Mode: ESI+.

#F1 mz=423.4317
strong (>30%): 99.0913 [C5H11N2+] 140.1432 [C9H18N+] 423.4304 [C27H55N2O+ (precursor)]
medium (5-30%): 98.0961 [C6H12N+] 123.1167 [C9H15+] 155.1542 [C9H19N2+] 350.3407 [C23H44NO+]
weak (<5%): 95.0851 109.1008 112.0754 [C6H10NO+] 137.1324 140.1082 169.1334 [C9H17N2O+] 183.1489 [C10H19N2O+] 284.2942 [C18H38NO+] 348.3615 367.2733 405.3761
Assignment: Tentatively N-(2,2,6,6-tetramethylpiperidin-4-yl)octadecanamide, CCCCCCCCCCCCCCCCCC(=O)NC1CC(C)(C)NC(C)(C)C1 or a related isomer (C27H54N2O, [M+H]+). Estimated probability 0.65. Elutes at 36.1 min.
Possible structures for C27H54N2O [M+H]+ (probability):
N-(2,2,6,6-tetramethylpiperidin-4-yl)octadecanamide, CCCCCCCCCCCCCCCCCC(=O)NC1CC(C)(C)NC(C)(C)C1 65%
something else 35%

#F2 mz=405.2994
strong (>30%): 149.0232 [C8H5O3+]
medium (5-30%): 95.0849 [C7H11+] 109.1008 [C8H13+] 121.1006 [C9H13+] 123.1165 [C9H15+] 128.9534 137.1331 [C10H17+] 153.0905 [C9H13O2+] 163.1478 [C12H19+]
weak (<5%): 97.1022 103.0925 164.9532 232.2545 386.9345
Assignment: Best ion formula, uncertain: C25H41O4+. Likely class: Benzene and substituted derivatives. Estimated probability 0.69. Elutes at 36.4 min.

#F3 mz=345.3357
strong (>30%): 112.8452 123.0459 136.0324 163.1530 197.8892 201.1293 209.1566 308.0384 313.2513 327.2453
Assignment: Best ion formula, uncertain: C21H45O3+. Elutes at 37.0 min.

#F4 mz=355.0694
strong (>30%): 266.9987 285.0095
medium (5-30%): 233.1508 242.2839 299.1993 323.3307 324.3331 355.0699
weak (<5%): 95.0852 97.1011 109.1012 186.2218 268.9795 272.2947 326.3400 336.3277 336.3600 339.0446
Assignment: Likely siloxane background ion. Estimated probability 0.95. Elutes at 35.8 min.

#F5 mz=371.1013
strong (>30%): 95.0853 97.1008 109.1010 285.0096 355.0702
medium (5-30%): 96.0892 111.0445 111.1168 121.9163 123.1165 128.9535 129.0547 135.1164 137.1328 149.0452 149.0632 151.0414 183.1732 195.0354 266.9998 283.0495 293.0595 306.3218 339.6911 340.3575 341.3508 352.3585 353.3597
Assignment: Likely siloxane background ion. This scan alone may not settle the call. Estimated probability 0.93. Elutes at 35.2 min.

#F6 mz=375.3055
strong (>30%): 207.1166 [C16H15+] 375.3030 [C28H39+ (precursor)]
medium (5-30%): 263.1792 [C20H23+] 319.2419 [C24H31+] 360.2809 [C27H36+•]
weak (<5%): 128.9533 302.1864
Assignment: Best ion formula, uncertain: C28H39+. Estimated probability 0.75. Elutes at 36.5 min.

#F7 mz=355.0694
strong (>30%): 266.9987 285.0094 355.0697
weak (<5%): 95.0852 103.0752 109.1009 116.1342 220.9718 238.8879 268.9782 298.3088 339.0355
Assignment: Likely siloxane background ion. Estimated probability 0.95. Elutes at 36.8 min.

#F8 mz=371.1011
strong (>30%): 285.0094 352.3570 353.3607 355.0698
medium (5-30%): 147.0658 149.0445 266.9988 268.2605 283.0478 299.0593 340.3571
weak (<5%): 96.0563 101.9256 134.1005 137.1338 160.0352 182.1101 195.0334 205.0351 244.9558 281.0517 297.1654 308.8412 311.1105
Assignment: Likely siloxane background ion. Estimated probability 0.95. Elutes at 36.5 min.

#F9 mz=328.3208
strong (>30%): 298.3099 [C19H40NO+]
medium (5-30%): 226.8862 284.3311 [C19H42N+] 285.2964 285.3341 310.3107 [C20H40NO+]
weak (<5%): 116.9165 130.9818 184.8891 200.7798 201.7655 216.8923 310.3480 324.9920
Assignment: Best ion formula, uncertain: C20H42NO2+. Estimated probability 0.75. Elutes at 36.5 min.

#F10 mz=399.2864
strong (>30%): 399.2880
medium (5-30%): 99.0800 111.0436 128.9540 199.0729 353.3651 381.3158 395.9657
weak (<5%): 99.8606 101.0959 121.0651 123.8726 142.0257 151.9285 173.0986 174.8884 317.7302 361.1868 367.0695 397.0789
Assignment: Small ions: 121.0651 C8H9O+, 101.0959 C6H13O+. Elutes at 35.9 min.

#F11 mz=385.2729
strong (>30%): 91.0539 [C7H7+] 93.0695 [C7H9+] 95.0854 [C7H11+] 105.0695 [C8H9+] 119.0854 [C9H11+] 343.3393 385.2746 [C25H37O3+ (precursor)]
medium (5-30%): 107.0855 [C8H11+] 109.1011 [C8H13+] 116.0227 117.0694 [C9H9+] 121.1010 [C9H13+] 123.1171 [C9H15+] 131.0853 [C10H11+] 133.1009 [C10H13+] 135.1163 [C10H15+] 143.0849 [C11H11+] 145.1010 [C11H13+] 159.1158 [C12H15+] 240.9213 308.7669 309.8714 323.3315 324.3270 338.3458 342.3320 354.9531 367.3687
Assignment: The ion is C25H37O3+. Estimated probability 1.00. Elutes at 36.8 min.

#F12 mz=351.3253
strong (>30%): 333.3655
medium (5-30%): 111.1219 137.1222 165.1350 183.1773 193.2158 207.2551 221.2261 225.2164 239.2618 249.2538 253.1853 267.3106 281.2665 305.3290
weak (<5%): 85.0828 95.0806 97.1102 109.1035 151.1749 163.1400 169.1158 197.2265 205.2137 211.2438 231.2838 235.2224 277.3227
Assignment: The ion is C23H43O2+. This scan alone may not settle the call. Some main peaks are unassigned, so the spectrum may be mixed. Elutes at 35.9 min.

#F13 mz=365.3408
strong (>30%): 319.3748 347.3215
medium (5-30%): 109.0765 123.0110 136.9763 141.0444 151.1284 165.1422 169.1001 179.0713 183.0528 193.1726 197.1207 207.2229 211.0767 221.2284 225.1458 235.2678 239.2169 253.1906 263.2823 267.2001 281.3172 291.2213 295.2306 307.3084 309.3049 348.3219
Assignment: The ion is C24H45O2+. This scan alone may not settle the call. Some main peaks are unassigned, so the spectrum may be mixed. Elutes at 36.5 min.

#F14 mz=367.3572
strong (>30%): 95.0851 [C7H11+] 97.1008 [C7H13+] 109.1009 [C8H13+] 111.1166 [C8H15+] 121.1010 [C9H13+] 123.1167 [C9H15+] 149.1324 [C11H17+] 151.1481 [C11H19+]
medium (5-30%): 107.0850 [C8H11+] 111.0797 [C7H11O+] 115.0751 [C6H11O2+] 125.0960 [C8H13O+] 125.1314 [C9H17+] 128.9533 129.0915 [C7H13O2+] 135.1165 [C10H15+] 137.1323 [C10H17+] 139.1118 [C9H15O+] 163.1481 [C12H19+] 165.1626 177.1639 [C13H21+] 191.1789 [C14H23+] 205.1954 270.3106 284.6873 291.3051 [C21H39+] 331.3379 349.3476 [C24H45O+]
Assignment: C24H47O2+; most likely C24H46O2 as [M+H]+. No structure assigned. This scan alone may not settle the call. Estimated probability 0.79. Elutes at 36.7 min.

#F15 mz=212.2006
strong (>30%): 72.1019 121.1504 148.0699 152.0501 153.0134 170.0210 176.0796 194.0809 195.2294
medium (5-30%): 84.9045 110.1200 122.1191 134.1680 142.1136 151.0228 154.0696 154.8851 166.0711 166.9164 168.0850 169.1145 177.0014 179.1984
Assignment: Best ion formula, uncertain: C13H26NO+. Some main peaks are unassigned, so the spectrum may be mixed. Elutes at 37.0 min.

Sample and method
Species: Homo sapiens
Instrument: LTQ Orbitrap Velos
Sample: treatment: mock infection (no virus); material: primary lung fibroblasts; method: lipidomics LC-MS/MS, positive mode, HSS T3, LTQ Orbitrap Velos; time: 0 h
Title: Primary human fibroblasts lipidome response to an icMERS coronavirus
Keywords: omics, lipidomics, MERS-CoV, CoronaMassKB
